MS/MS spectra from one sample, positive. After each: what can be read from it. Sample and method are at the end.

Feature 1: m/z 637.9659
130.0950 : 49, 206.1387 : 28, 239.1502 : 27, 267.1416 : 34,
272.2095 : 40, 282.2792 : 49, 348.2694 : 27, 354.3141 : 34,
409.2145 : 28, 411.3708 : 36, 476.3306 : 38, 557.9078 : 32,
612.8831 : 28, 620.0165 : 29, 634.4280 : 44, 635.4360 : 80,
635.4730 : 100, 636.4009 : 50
Not annotated. Retention 516 s.

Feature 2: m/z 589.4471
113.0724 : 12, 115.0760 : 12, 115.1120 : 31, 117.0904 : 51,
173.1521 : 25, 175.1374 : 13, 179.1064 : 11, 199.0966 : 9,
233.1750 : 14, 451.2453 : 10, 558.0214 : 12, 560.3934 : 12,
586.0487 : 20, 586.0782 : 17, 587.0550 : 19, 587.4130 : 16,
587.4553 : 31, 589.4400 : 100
By mass alone: 117.0904 C6H13O2+, 115.1120 C7H15O+. Retention 508 s.

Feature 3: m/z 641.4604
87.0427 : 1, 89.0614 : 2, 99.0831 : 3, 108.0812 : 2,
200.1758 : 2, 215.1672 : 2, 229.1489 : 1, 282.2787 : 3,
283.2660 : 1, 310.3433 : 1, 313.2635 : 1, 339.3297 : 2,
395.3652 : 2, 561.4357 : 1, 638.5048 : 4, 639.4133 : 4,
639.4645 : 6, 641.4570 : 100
Not annotated. Retention 508 s.

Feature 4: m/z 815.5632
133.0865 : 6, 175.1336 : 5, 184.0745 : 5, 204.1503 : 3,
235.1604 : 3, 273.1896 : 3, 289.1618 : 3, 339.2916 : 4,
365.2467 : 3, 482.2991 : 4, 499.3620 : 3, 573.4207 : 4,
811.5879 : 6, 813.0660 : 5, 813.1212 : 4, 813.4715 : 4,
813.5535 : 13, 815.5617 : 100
Best ion formula, uncertain: C42H82NNaO10P+. The selected precursor is its M+1 isotope peak. Retention 511 s.

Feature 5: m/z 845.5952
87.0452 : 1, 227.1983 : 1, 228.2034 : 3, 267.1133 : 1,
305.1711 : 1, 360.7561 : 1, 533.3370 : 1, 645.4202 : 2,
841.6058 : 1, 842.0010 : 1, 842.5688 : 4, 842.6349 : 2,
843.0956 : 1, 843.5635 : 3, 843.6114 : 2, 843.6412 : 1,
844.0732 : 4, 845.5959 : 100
Best ion formula, uncertain: C44H86NaO13+. This scan alone may not settle the call. Retention 523 s.

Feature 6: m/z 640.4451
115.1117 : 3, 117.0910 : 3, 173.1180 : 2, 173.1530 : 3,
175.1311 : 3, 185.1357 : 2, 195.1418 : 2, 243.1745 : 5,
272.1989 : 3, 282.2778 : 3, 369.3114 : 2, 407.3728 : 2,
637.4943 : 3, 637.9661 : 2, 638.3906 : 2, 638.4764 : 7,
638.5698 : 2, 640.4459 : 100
By mass alone: 173.1530 C10H21O2+, 117.0910 C6H13O2+, 115.1117 C7H15O+. Retention 516 s.

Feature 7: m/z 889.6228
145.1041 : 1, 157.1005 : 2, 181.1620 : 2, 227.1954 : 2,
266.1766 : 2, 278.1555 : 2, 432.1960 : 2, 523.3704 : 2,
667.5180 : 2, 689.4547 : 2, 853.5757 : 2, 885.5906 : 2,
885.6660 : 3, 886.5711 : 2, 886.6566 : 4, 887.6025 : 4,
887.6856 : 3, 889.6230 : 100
Best ion formula, uncertain: C46H90NaO14+. This scan alone may not settle the call. Retention 518 s.

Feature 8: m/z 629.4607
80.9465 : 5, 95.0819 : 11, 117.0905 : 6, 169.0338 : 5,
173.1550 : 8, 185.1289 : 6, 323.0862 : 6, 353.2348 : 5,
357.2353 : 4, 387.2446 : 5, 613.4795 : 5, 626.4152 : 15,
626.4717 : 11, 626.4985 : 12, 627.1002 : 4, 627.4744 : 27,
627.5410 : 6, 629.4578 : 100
Best ion formula, uncertain: C35H65O9+. This spectrum alone may not be enough to confirm it. Retention 512 s.

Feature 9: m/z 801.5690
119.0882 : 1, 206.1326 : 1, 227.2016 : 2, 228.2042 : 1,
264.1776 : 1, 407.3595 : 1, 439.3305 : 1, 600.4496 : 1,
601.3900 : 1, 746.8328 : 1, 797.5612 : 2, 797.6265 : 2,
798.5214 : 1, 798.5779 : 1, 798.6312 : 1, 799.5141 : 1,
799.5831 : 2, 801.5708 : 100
Best ion formula, uncertain: C42H82NaO12+. This scan alone may not settle the call. Retention 525 s.

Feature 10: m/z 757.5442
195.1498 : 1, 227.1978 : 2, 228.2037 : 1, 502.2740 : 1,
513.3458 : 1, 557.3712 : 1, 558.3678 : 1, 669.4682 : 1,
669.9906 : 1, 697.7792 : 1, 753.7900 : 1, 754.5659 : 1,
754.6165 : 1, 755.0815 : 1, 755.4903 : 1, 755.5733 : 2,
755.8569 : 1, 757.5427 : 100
Best ion formula, uncertain: C40H78NaO11+. Another ion of the same compound would help confirm this. Retention 527 s.

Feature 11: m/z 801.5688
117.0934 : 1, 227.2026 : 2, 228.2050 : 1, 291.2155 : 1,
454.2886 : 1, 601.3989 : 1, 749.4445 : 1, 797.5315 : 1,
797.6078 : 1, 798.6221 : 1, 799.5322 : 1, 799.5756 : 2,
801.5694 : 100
Best ion formula, uncertain: C42H82NaO12+. This scan alone may not settle the call. Retention 524 s.

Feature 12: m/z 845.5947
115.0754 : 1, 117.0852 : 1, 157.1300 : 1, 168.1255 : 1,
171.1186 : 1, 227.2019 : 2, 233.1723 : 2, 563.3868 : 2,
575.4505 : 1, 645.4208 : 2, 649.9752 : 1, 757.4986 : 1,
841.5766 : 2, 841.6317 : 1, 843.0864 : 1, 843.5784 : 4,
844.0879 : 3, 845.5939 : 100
Best ion formula, uncertain: C44H86NaO13+. This scan alone may not settle the call. Retention 521 s.

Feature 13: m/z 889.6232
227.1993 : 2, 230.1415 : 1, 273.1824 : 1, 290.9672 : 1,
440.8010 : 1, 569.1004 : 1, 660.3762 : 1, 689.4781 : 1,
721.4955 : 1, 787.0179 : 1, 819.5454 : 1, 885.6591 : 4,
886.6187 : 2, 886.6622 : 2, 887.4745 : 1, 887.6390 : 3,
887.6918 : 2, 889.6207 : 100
Best ion formula, uncertain: C46H90NaO14+. This scan alone may not settle the call. Retention 520 s.

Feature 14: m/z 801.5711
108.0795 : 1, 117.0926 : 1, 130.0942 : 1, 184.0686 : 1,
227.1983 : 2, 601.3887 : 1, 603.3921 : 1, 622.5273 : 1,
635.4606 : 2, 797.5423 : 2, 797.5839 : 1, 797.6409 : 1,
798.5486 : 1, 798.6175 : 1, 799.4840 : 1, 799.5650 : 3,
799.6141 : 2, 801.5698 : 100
Best ion formula, uncertain: C42H82NaO12+. This scan alone may not settle the call. Retention 523 s.

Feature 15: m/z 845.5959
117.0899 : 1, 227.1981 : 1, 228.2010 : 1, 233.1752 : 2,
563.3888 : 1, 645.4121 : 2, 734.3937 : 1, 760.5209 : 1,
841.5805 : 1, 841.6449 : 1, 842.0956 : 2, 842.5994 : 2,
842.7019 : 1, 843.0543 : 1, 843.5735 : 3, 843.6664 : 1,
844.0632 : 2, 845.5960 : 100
Best ion formula, uncertain: C44H86NaO13+. This scan alone may not settle the call. Retention 522 s.
